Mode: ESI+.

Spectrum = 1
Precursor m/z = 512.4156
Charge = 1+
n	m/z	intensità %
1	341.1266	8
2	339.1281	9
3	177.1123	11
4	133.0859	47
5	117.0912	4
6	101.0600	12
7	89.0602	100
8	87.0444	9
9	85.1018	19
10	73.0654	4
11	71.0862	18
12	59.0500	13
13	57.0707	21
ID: Tentatively Dodecylheptaglycol, CCCCCCCCCCCCOCCOCCOCCOCCOCCOCCOCCO or a related isomer (C26H54O8, [M+NH4]+). Confidence 0.51. It comes off at 22.8 min.
Peak assignments: 57.0707 = C4H9+; 59.0500 = C3H7O+; 71.0862 = C5H11+; 73.0654 = C4H9O+; 85.1018 = C6H13+; 87.0444 = C4H7O2+; 89.0602 = C4H9O2+; 101.0600 = C5H9O2+; 117.0912 = C6H13O2+; 133.0859 = C6H13O3+; 177.1123 = C8H17O4+
Candidates for C26H54O8 [M+NH4]+, with the chance of each: 0.51 Dodecylheptaglycol, CCCCCCCCCCCCOCCOCCOCCOCCOCCOCCOCCO; 0.49 other

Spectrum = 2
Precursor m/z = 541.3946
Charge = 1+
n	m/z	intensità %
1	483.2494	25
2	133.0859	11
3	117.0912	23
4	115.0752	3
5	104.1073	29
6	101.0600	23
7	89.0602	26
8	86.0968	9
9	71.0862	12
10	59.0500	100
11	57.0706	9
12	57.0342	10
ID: Likely PPG (9), CC(O)COC(C)COC(C)COC(C)COC(C)COC(C)COC(C)COC(C)COC(C)CO or a close isomer (C27H56O10, [M+H]+). Likely class: Organooxygen compounds. Confidence 0.74. It comes off at 22.8 min.
Peak assignments: 57.0342 = C3H5O+; 57.0706 = C4H9+; 59.0500 = C3H7O+; 71.0862 = C5H11+; 89.0602 = C4H9O2+; 101.0600 = C5H9O2+; 117.0912 = C6H13O2+; 133.0859 = C6H13O3+
Candidates for C27H56O10 [M+H]+, with the chance of each: 0.35 PPG (9), CC(O)COC(C)COC(C)COC(C)COC(C)COC(C)COC(C)COC(C)COC(C)CO; 0.65 other

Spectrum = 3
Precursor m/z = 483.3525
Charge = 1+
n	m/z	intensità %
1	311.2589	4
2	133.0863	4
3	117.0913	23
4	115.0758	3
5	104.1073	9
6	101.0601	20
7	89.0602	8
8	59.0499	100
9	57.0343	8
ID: Ion C24H51O9+, likely [M+H]+ of C24H50O9; structure open. Likely class: Organooxygen compounds. Confidence 0.85. It comes off at 22.7 min.
Peak assignments: 57.0343 = C3H5O+; 59.0499 = C3H7O+; 89.0602 = C4H9O2+; 101.0601 = C5H9O2+; 117.0913 = C6H13O2+
Candidates for C24H50O9 [M+H]+, with the chance of each: 0.30 PPG (8), CC(O)COC(C)COC(C)COC(C)COC(C)COC(C)COC(C)COC(C)CO; 0.09 CC(O)COC(C)COC(C)COC(C)COCC(C)OCC(C)OCC(C)OCC(C)O; 0.61 other

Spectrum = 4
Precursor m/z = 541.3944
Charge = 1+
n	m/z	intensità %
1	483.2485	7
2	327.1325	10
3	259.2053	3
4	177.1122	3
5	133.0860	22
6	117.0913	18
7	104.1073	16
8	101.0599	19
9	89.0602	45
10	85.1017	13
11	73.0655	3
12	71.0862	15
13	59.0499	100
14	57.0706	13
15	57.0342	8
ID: Likely PPG (9), CC(O)COC(C)COC(C)COC(C)COC(C)COC(C)COC(C)COC(C)COC(C)CO or a close isomer (C27H56O10, [M+H]+). Likely class: Organooxygen compounds. Confidence 0.75. It comes off at 22.4 min.
Peak assignments: 57.0342 = C3H5O+; 57.0706 = C4H9+; 59.0499 = C3H7O+; 71.0862 = C5H11+; 85.1017 = C6H13+; 89.0602 = C4H9O2+; 101.0599 = C5H9O2+; 117.0913 = C6H13O2+; 133.0860 = C6H13O3+
Candidates for C27H56O10 [M+H]+, with the chance of each: 0.35 PPG (9), CC(O)COC(C)COC(C)COC(C)COC(C)COC(C)COC(C)COC(C)COC(C)CO; 0.65 other

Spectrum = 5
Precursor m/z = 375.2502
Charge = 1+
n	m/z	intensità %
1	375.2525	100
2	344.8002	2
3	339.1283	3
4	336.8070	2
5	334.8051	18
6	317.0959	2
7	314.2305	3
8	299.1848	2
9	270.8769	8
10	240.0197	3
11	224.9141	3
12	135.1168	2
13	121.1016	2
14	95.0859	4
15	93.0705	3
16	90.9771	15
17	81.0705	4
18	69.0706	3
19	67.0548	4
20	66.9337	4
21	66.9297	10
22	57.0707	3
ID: Composition C21H36NaO4+; not identified further. This ion alone may not settle the call. It comes off at 22.8 min.

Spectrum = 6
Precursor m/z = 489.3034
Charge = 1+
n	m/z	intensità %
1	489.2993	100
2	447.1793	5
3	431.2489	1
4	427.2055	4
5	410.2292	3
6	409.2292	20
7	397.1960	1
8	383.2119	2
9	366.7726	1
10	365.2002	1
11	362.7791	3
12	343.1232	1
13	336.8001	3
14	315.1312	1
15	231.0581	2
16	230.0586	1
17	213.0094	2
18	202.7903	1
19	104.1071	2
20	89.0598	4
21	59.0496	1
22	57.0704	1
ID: Fragments with one fitting formula: 104.1071 C5H14NO+, 89.0598 C4H9O2+, 57.0704 C4H9+. Possible markers: 89.0598 (polyethylene glycol unit). No confident formula. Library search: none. It comes off at 22.5 min.

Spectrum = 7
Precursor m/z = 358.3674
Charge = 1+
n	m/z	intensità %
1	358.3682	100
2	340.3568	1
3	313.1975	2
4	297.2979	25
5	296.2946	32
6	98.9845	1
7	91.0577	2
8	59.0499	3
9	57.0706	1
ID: Composition C22H48NO2+; not identified further. It comes off at 22.7 min.

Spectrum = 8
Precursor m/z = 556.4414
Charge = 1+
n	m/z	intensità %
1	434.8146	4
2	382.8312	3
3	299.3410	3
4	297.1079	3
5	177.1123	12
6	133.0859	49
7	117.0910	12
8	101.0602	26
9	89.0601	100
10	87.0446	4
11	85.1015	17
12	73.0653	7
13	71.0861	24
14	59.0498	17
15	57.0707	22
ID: Likely Octaethylene glycol monododecyl ether, CCCCCCCCCCCCOCCOCCOCCOCCOCCOCCOCCOCCO or a close isomer (C28H58O9, [M+NH4]+). Likely class: Organooxygen compounds. Confidence 0.72. It comes off at 22.9 min.
Peak assignments: 57.0707 = C4H9+; 59.0498 = C3H7O+; 71.0861 = C5H11+; 73.0653 = C4H9O+; 85.1015 = C6H13+; 89.0601 = C4H9O2+; 101.0602 = C5H9O2+; 117.0910 = C6H13O2+; 133.0859 = C6H13O3+; 177.1123 = C8H17O4+
Candidates for C28H58O9 [M+NH4]+, with the chance of each: 0.72 Octaethylene glycol monododecyl ether, CCCCCCCCCCCCOCCOCCOCCOCCOCCOCCOCCOCCO; 0.28 other

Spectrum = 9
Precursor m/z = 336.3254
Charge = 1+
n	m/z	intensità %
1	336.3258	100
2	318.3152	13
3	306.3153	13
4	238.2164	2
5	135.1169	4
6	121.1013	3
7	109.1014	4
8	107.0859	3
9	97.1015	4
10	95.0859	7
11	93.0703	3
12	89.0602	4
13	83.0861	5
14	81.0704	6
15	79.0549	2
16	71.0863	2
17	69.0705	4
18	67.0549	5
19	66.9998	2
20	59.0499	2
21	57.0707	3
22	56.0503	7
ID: Composition C22H42NO+; not identified further. Confidence 0.99. It comes off at 22.7 min.
Peak assignments: 56.0503 = C3H6N+; 57.0707 = C4H9+; 59.0499 = C3H7O+; 67.0549 = C5H7+; 69.0705 = C5H9+; 71.0863 = C5H11+; 79.0549 = C6H7+; 81.0704 = C6H9+; 83.0861 = C6H11+; 93.0703 = C7H9+; 95.0859 = C7H11+; 97.1015 = C7H13+; 107.0859 = C8H11+; 109.1014 = C8H13+; 121.1013 = C9H13+; 135.1169 = C10H15+; 238.2164 = C15H28NO+ (C7H14 lost); 336.3258 = C22H42NO+ precursor

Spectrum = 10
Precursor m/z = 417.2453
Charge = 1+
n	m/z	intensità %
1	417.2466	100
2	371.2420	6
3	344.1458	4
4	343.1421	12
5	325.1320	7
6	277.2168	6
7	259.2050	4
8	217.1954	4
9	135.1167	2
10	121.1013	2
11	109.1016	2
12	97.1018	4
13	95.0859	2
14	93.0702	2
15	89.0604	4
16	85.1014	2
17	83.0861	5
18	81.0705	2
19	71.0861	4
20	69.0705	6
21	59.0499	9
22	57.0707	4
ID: Neutral losses: CH2O2 to 371.2420. Fragments with one fitting formula: 135.1167 C10H15+, 121.1013 C9H13+, 109.1016 C8H13+, 97.1018 C7H13+, 95.0859 C7H11+, 93.0702 C7H9+, 89.0604 C4H9O2+, 85.1014 C6H13+, 83.0861 C6H11+, 81.0705 C6H9+, 71.0861 C5H11+, 69.0705 C5H9+. Possible markers: 89.0604 (polyethylene glycol unit). No confident formula. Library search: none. It comes off at 22.8 min.

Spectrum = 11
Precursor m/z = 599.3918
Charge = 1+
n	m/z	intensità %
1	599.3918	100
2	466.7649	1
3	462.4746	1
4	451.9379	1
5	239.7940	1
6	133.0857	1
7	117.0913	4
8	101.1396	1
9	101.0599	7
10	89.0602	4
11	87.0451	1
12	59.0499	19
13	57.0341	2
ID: Fragments with one fitting formula: 117.0913 C6H13O2+, 101.0599 C5H9O2+, 89.0602 C4H9O2+, 57.0341 C3H5O+. Possible markers: 89.0602 (polyethylene glycol unit). No confident formula. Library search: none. It comes off at 22.6 min.

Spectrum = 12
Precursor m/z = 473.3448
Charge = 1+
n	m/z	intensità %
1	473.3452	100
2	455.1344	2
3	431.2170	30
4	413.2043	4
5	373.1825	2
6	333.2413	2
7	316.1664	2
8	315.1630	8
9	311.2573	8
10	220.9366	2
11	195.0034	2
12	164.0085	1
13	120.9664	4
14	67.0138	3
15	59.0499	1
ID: Best ion formula, uncertain: C24H50NaO7+. This ion alone may not settle the call. It comes off at 22.7 min.

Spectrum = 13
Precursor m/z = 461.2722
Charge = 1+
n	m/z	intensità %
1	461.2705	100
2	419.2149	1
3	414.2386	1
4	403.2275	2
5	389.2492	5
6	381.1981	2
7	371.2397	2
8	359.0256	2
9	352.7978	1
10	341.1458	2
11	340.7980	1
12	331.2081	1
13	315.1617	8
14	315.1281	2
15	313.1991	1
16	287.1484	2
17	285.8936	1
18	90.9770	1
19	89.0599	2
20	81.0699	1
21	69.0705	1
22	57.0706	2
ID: Fragments with one fitting formula: 89.0599 C4H9O2+, 81.0699 C6H9+, 69.0705 C5H9+. Possible markers: 89.0599 (polyethylene glycol unit). No confident formula. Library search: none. It comes off at 22.8 min.

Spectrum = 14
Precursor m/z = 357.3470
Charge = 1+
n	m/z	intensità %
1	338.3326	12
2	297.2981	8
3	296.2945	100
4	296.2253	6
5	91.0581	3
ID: Best ion formula, uncertain: C21H45N2O2+. It comes off at 22.8 min.

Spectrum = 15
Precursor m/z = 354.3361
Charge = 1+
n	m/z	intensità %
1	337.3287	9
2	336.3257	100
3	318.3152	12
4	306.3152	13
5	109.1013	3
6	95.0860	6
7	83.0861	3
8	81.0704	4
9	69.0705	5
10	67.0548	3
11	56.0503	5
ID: Composition C22H44NO2+; not identified further. It comes off at 22.7 min.

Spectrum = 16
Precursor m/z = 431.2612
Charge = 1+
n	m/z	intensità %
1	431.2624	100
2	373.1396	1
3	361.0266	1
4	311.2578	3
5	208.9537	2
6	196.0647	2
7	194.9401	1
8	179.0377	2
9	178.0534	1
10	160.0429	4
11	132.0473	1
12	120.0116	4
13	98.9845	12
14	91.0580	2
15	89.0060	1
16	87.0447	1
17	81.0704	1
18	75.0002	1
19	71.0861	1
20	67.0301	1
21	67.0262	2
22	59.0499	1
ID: Fragments with one fitting formula: 87.0447 C4H7O2+, 81.0704 C6H9+, 71.0861 C5H11+. No confident formula. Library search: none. It comes off at 22.9 min.

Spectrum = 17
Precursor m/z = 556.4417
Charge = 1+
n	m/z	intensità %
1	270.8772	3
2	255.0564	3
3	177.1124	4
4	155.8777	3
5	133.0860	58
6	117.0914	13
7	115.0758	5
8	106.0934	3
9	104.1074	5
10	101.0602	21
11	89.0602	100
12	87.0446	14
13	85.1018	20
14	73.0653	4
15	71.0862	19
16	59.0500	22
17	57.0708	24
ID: Likely Octaethylene glycol monododecyl ether, CCCCCCCCCCCCOCCOCCOCCOCCOCCOCCOCCOCCO or a close isomer (C28H58O9, [M+NH4]+). Confidence 0.73. It comes off at 22.4 min.
Peak assignments: 57.0708 = C4H9+; 59.0500 = C3H7O+; 71.0862 = C5H11+; 73.0653 = C4H9O+; 85.1018 = C6H13+; 87.0446 = C4H7O2+; 89.0602 = C4H9O2+; 101.0602 = C5H9O2+; 115.0758 = C6H11O2+; 117.0914 = C6H13O2+; 133.0860 = C6H13O3+; 177.1124 = C8H17O4+
Candidates for C28H58O9 [M+NH4]+, with the chance of each: 0.73 Octaethylene glycol monododecyl ether, CCCCCCCCCCCCOCCOCCOCCOCCOCCOCCOCCOCCO; 0.27 other

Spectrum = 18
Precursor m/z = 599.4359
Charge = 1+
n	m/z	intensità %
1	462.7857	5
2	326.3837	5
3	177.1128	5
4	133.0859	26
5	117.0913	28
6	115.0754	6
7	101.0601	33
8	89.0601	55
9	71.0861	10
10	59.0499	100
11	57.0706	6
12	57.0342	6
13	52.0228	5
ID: Tentatively CC(O)COC(C)COC(C)COC(C)COC(C)COCC(C)OCC(C)OCC(C)OCC(C)OCC(C)O or a related isomer (C30H62O11, [M+H]+). Confidence 0.52. It comes off at 22.9 min.
Peak assignments: 57.0342 = C3H5O+; 57.0706 = C4H9+; 59.0499 = C3H7O+; 71.0861 = C5H11+; 89.0601 = C4H9O2+; 101.0601 = C5H9O2+; 115.0754 = C6H11O2+; 117.0913 = C6H13O2+; 133.0859 = C6H13O3+; 177.1128 = C8H17O4+
Candidates for C30H62O11 [M+H]+, with the chance of each: 0.30 PPG (10), CC(O)COC(C)COC(C)COC(C)COC(C)COC(C)COC(C)COC(C)COC(C)COC(C)CO; 0.13 CC(O)COC(C)COC(C)COC(C)COC(C)COCC(C)OCC(C)OCC(C)OCC(C)OCC(C)O; 0.57 other

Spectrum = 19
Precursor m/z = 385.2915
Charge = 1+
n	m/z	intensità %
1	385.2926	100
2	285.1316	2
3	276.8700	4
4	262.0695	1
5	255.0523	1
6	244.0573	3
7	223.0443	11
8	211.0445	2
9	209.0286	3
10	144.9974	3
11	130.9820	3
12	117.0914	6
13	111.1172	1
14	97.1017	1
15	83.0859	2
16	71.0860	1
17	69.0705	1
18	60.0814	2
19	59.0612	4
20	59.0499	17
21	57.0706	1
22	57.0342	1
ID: Fragments with one fitting formula: 117.0914 C6H13O2+, 97.1017 C7H13+, 83.0859 C6H11+, 71.0860 C5H11+, 69.0705 C5H9+, 60.0814 C3H10N+. No confident formula. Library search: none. It comes off at 22.7 min.

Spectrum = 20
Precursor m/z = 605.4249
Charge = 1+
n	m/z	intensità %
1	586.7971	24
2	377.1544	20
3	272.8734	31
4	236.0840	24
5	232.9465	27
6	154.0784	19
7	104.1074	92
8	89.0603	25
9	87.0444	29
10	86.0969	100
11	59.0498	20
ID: Fragments with one fitting formula: 104.1074 C5H14NO+, 89.0603 C4H9O2+, 87.0444 C4H7O2+, 86.0969 C5H12N+, 59.0498 C3H7O+. Possible markers: 104.1074 (choline), 89.0603 (polyethylene glycol unit), 86.0969 (leucine or isoleucine immonium). No confident formula. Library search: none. It comes off at 22.7 min.

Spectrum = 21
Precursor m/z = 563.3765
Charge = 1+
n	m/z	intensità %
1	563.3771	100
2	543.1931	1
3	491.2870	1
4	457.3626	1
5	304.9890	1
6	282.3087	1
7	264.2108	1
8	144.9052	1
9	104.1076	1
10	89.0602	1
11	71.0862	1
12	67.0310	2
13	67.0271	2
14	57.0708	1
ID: Composition C27H56NaO10+; not identified further. This ion alone may not settle the call. It comes off at 22.5 min.

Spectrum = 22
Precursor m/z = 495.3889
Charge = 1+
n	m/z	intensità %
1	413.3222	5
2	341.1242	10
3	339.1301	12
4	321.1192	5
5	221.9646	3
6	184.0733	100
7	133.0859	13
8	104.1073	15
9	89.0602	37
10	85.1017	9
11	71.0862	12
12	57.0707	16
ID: Fragments with one fitting formula: 133.0859 C6H13O3+, 104.1073 C5H14NO+, 89.0602 C4H9O2+, 85.1017 C6H13+, 71.0862 C5H11+. Possible markers: 104.1073 (choline), 89.0602 (polyethylene glycol unit). No confident formula. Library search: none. It comes off at 22.8 min.

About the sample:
Organism or sample type: Bathymodiolus brooksi
Acquired on: Q Exactive
Preparation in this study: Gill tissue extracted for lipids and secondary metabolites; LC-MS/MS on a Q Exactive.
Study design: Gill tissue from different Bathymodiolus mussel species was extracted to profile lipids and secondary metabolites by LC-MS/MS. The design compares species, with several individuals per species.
Material: gill tissue
Data set: Bathymodiolus comp
Accession: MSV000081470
